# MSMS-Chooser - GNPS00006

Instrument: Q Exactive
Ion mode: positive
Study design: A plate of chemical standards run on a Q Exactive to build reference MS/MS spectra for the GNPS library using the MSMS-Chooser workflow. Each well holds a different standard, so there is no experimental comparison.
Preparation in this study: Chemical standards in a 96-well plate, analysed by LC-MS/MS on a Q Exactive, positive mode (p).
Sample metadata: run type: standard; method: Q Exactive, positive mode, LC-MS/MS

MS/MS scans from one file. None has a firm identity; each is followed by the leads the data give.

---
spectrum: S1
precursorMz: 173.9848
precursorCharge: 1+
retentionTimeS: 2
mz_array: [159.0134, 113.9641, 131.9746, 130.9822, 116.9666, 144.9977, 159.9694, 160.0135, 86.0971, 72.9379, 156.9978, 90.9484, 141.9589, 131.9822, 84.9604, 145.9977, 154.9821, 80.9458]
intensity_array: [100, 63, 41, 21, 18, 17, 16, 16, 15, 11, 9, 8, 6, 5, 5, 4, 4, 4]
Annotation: Reads as inorganic or metal-containing ion.

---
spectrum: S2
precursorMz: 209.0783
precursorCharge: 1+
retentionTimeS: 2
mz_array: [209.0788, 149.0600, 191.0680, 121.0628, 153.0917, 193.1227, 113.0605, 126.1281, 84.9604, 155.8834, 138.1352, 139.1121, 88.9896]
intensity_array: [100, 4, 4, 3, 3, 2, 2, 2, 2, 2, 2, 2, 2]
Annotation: Ion C9H14NaO4+, likely [M+Na]+ of C9H14O4; structure open.
Peak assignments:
113.0605 = C6H9O2+ (loss of C3H5NaO2)
121.0628 = C6H10NaO+ (loss of C3H4O3)
149.0600 = C9H9O2+ (loss of H5NaO2)
191.0680 = C9H12NaO3+ (loss of H2O)
209.0788 = precursor

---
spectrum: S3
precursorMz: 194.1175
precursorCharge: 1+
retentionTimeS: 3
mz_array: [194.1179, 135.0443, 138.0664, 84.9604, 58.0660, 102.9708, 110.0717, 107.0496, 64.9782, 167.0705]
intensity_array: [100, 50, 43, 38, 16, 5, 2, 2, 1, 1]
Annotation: Tentatively (4-carboxyphenyl)methyl-trimethylazanium, C[N+](C)(C)Cc1ccc(C(=O)O)cc1 (C11H16NO2, [M]+).

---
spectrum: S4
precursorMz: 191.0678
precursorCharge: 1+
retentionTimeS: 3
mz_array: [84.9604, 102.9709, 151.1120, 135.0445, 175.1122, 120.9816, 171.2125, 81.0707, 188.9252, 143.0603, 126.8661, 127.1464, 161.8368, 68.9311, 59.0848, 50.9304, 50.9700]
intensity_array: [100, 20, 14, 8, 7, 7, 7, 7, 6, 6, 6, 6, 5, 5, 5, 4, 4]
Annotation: Ion formula C9H12NaO3+; adduct and structure open. This ion alone may not settle the call. Some main peaks are unassigned, so the spectrum may be mixed.

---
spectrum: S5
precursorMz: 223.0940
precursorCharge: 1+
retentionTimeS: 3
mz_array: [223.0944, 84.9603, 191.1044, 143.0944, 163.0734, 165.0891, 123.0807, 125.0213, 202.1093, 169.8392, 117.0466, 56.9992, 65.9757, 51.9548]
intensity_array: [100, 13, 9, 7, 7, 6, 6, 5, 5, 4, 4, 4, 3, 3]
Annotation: Losses from the precursor: C2H4O2 to 163.0734. Small ions: 123.0807 C8H11O+.

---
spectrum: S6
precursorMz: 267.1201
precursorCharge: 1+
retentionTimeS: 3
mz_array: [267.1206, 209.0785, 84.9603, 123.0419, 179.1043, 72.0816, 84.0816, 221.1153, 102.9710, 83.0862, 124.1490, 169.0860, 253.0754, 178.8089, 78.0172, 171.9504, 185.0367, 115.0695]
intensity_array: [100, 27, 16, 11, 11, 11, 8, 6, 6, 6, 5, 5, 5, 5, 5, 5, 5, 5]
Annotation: Losses from the precursor: CH2O2 to 221.1153. Small ions: 83.0862 C6H11+.

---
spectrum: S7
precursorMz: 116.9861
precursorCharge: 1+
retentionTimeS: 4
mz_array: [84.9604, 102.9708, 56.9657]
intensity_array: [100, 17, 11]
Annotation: Reads as inorganic or metal-containing ion.

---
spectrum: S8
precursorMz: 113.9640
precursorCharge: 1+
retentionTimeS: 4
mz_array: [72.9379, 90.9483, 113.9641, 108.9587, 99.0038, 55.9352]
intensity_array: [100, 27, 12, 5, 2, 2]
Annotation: Reads as iron adduct ion (FeC2H4NO+).

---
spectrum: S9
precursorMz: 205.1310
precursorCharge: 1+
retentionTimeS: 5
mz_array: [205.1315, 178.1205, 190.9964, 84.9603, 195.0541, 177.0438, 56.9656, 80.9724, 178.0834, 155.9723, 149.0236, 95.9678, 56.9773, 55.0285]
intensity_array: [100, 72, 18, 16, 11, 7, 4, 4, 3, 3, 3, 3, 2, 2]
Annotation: Ion formula probably C10H18N2NaO+.
Peak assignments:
178.1205 = C9H17NNaO+ (loss of HCN)
205.1315 = precursor

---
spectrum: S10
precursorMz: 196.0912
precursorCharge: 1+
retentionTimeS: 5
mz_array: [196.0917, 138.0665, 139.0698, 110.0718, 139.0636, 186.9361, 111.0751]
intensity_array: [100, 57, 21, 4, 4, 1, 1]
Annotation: Small ions: 110.0718 C5H8N3+.

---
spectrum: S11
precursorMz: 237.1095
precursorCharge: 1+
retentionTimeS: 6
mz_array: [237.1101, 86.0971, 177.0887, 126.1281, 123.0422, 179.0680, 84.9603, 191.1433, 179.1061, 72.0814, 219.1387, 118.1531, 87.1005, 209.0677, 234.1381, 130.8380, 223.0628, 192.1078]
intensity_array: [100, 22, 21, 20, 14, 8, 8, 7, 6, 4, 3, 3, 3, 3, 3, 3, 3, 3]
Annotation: Losses from the precursor: C2H4O2 to 177.0887. Small ions: 72.0814 C4H10N+.

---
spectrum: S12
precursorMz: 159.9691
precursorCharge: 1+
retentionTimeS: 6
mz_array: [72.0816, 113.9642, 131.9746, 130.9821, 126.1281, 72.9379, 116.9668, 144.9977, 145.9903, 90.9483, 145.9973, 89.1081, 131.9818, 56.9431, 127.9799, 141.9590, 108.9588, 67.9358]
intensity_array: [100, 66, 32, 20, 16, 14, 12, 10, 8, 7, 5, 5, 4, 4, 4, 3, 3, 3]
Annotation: Reads as inorganic or metal-containing ion.

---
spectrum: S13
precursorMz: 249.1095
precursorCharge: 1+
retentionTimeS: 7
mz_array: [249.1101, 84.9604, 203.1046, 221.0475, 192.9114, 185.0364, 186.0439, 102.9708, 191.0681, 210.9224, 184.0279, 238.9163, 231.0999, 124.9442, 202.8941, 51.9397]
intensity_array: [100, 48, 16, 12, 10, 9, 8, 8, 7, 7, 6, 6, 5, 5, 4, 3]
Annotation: Ion formula probably C12H18NaO4+. This spectrum alone may not be enough to confirm it.

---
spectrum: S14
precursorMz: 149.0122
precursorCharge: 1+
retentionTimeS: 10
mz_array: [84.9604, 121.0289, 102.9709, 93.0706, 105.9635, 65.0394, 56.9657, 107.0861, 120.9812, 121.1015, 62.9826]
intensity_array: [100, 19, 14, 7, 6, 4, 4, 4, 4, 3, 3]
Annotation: Losses from the precursor: C2H6O to 102.9709.

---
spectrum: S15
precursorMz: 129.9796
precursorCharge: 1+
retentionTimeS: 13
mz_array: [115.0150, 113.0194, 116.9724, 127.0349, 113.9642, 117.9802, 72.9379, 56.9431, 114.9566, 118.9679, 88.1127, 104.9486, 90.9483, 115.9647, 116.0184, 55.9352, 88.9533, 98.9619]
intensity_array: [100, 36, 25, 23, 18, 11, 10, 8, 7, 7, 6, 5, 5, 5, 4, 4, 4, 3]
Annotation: Reads as inorganic or metal-containing ion.

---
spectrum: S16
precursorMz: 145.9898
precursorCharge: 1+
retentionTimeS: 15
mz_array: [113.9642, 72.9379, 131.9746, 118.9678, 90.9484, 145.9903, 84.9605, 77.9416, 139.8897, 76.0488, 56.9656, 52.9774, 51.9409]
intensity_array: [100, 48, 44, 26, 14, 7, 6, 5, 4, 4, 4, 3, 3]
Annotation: Reads as inorganic or metal-containing ion.

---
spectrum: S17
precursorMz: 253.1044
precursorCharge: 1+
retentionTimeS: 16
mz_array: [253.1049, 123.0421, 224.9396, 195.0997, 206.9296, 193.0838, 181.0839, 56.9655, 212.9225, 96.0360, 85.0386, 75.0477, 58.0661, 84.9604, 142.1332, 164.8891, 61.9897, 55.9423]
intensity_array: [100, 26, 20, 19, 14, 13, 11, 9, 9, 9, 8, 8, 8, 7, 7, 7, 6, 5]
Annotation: Ion formula probably C11H18NaO5+. This spectrum alone may not be enough to confirm it.
